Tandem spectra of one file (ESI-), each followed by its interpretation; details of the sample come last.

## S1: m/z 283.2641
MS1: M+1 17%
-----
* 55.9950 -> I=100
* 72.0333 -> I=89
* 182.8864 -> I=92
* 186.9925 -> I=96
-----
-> Ion formula probably C18H35O2-. Some main peaks are unassigned, so the spectrum may be mixed. Retention 2.6 min. CE 40.

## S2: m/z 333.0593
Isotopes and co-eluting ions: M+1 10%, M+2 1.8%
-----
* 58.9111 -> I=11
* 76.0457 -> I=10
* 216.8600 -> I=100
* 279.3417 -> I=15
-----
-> Reads as inorganic or metal-containing ion. (p = 0.65). Retention 12.7 min. CE 40.

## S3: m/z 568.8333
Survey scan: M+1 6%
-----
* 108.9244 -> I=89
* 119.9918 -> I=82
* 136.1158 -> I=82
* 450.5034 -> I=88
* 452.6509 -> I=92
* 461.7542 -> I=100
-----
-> Reads as inorganic or metal-containing ion. (p = 0.65). Retention 24.6 min. CE 40.

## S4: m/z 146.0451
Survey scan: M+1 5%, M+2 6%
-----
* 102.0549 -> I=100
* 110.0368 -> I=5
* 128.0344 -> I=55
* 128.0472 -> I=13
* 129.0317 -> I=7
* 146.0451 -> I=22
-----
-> Ion formula probably C5H8NO4-. Retention 11.3 min. CE 40.

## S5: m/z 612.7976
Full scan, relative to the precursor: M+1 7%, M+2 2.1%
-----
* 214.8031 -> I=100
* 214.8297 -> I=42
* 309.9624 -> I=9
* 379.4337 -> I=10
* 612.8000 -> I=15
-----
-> Reads as inorganic or metal-containing ion. (p = 0.65). Retention 25.0 min. CE 40.

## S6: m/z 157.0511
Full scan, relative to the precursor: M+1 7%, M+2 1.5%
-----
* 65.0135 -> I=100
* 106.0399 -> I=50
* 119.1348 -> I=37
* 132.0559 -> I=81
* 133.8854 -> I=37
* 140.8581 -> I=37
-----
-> Ion formula probably C8H5N4-. A better scan would help confirm this. Some main peaks are unassigned, so the spectrum may be mixed. Retention 0.6 min. CE 40.

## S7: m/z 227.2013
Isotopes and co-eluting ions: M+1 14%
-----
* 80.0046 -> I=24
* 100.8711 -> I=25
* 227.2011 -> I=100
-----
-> Ion formula C14H27O2-; adduct and structure open. A better scan would help confirm this. Retention 2.7 min. CE 40.

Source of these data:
Acquired on: Thermo Q Exactive Orbitrap
Material: DMEM with 10% fetal bovine serum
Run type: medium control
Treatment: untreated
Sample: group: NT; chromatography: HILIC; SeQuant ZIC-pHILIC 5um polymer, 150x2.1mm
Title: Identifying a tryptophan derivative in hydrogen peroxide-treated cell culture medium
